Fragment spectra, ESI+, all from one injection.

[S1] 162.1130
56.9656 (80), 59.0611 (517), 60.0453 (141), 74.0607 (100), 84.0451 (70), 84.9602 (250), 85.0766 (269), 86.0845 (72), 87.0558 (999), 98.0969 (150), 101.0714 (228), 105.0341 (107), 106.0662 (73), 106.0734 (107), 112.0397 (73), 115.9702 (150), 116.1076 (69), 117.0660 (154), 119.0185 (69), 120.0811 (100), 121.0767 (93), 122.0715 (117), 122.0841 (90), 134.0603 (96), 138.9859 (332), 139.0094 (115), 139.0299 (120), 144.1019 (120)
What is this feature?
The ion is C7H16NO3+. A better scan would help confirm this. Some main peaks are unassigned, so the spectrum may be mixed. Retention time: 160 s.

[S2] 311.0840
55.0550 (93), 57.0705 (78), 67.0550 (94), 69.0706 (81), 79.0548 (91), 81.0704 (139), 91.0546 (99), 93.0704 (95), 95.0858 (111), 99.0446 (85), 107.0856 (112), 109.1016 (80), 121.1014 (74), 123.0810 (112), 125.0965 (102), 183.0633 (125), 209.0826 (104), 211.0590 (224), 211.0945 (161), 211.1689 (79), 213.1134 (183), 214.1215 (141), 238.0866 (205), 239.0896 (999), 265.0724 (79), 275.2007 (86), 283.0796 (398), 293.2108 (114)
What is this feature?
Ion formula probably C12H15N4O4S+. A better scan would help confirm this. Confidence 0.62. Retention time: 162 s.
Assigned peaks: 55.0550 = C4H7+; 57.0705 = C4H9+; 67.0550 = C5H7+; 69.0706 = C5H9+; 79.0548 = C6H7+; 81.0704 = C6H9+; 91.0546 = C7H7+; 93.0704 = C7H9+; 95.0858 = C7H11+; 99.0446 = C5H7O2+; 107.0856 = C8H11+; 109.1016 = C8H13+; 121.1014 = C9H13+; 123.0810 = C8H11O+; 125.0965 = C8H13O+; 183.0633 = C7H9N3O3+•; 211.0590 = C8H9N3O4+•; 211.0945 = C9H13N3O3+•; 213.1134 = C12H13N4+ (H2O4S lost); 214.1215 = C12H14N4+•; 239.0896 = C10H13N3O4+•

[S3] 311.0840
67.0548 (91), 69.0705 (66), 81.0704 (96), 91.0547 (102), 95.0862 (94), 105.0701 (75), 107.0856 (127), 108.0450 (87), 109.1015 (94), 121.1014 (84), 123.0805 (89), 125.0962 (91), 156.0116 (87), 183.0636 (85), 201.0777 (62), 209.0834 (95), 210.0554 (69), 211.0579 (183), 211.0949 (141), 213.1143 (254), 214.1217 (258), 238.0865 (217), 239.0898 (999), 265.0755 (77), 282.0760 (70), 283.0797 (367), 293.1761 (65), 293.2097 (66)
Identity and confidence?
Ion formula probably C12H15N4O4S+. A better scan would help confirm this. Confidence 0.66. Retention time: 160 s.
Assigned peaks: 67.0548 = C5H7+; 69.0705 = C5H9+; 81.0704 = C6H9+; 91.0547 = C7H7+; 95.0862 = C7H11+; 105.0701 = C8H9+; 107.0856 = C8H11+; 108.0450 = C6H6NO+; 109.1015 = C8H13+; 121.1014 = C9H13+; 123.0805 = C8H11O+; 125.0962 = C8H13O+; 156.0116 = C6H6NO2S+; 201.0777 = C10H9N4O+; 209.0834 = C12H9N4+; 211.0579 = C8H9N3O4+•; 211.0949 = C9H13N3O3+•; 213.1143 = C12H13N4+ (H2O4S lost); 214.1217 = C12H14N4+•; 239.0898 = C10H13N3O4+•; 265.0755 = C11H13N4O2S+ (CH2O2 lost)

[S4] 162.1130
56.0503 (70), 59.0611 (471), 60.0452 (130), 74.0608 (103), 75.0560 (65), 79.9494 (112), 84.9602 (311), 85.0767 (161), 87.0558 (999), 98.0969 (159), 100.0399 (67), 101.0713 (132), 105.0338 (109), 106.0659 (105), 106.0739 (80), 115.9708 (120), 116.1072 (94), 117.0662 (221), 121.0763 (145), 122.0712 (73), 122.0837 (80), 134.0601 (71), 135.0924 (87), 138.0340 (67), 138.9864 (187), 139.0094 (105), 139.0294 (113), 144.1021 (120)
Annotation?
The ion is C7H16NO3+. A better scan would help confirm this. Some main peaks are unassigned, so the spectrum may be mixed. Retention time: 162 s.

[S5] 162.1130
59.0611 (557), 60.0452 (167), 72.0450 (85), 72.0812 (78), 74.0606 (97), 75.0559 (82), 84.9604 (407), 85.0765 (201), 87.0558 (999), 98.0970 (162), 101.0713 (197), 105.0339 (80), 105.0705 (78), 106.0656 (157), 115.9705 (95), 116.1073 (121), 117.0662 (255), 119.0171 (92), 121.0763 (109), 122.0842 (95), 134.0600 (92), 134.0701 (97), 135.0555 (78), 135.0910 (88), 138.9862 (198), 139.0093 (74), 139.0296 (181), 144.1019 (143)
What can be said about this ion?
The ion is C7H16NO3+. A better scan would help confirm this. Some main peaks are unassigned, so the spectrum may be mixed. Retention time: 161 s.

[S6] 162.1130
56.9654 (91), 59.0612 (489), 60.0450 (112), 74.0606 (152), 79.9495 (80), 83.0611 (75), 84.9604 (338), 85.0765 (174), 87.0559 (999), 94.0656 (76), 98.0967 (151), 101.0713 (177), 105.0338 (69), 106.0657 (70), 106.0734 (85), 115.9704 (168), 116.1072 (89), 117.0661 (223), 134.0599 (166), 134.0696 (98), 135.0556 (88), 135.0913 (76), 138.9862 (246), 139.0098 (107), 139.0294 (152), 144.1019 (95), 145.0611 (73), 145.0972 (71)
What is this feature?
The ion is C7H16NO3+. A better scan would help confirm this. Some main peaks are unassigned, so the spectrum may be mixed. Retention time: 162 s.

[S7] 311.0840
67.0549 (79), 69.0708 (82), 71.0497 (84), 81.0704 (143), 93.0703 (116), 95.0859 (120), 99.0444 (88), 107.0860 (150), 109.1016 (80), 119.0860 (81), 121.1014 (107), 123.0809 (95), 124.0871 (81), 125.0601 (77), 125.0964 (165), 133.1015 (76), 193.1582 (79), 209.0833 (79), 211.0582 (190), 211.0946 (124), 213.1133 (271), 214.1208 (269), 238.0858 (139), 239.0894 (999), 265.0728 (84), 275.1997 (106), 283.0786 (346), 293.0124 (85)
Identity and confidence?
Ion formula probably C12H15N4O4S+. A better scan would help confirm this. Confidence 0.64. Retention time: 161 s.
Assigned peaks: 67.0549 = C5H7+; 69.0708 = C5H9+; 71.0497 = C4H7O+; 81.0704 = C6H9+; 93.0703 = C7H9+; 95.0859 = C7H11+; 99.0444 = C5H7O2+; 107.0860 = C8H11+; 109.1016 = C8H13+; 119.0860 = C9H11+; 121.1014 = C9H13+; 123.0809 = C8H11O+; 124.0871 = C6H10N3+; 125.0601 = C7H9O2+; 125.0964 = C8H13O+; 133.1015 = C10H13+; 209.0833 = C12H9N4+; 211.0582 = C8H9N3O4+•; 211.0946 = C9H13N3O3+•; 213.1133 = C12H13N4+ (H2O4S lost); 214.1208 = C12H14N4+•; 239.0894 = C10H13N3O4+•

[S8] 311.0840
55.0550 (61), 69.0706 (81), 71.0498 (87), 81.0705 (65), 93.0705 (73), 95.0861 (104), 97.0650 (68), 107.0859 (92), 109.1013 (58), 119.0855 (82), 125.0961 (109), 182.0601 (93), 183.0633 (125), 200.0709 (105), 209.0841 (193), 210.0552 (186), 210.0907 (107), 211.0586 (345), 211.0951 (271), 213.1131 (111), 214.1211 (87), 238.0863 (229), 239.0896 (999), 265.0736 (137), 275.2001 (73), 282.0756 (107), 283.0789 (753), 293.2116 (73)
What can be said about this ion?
Ion formula probably C12H15N4O4S+. A better scan would help confirm this. Confidence 0.64. Retention time: 162 s.
Assigned peaks: 55.0550 = C4H7+; 69.0706 = C5H9+; 71.0498 = C4H7O+; 81.0705 = C6H9+; 93.0705 = C7H9+; 95.0861 = C7H11+; 97.0650 = C6H9O+; 107.0859 = C8H11+; 109.1013 = C8H13+; 119.0855 = C9H11+; 125.0961 = C8H13O+; 183.0633 = C7H9N3O3+•; 200.0709 = C10H8N4O+•; 210.0907 = C12H10N4+•; 211.0586 = C8H9N3O4+•; 211.0951 = C9H13N3O3+•; 213.1131 = C12H13N4+ (H2O4S lost); 239.0896 = C10H13N3O4+•

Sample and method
Acquired on: Q Exactive Plus
Material: mix of six standards
Run type: standard
Data set: Swabbing Project Massive Documents data
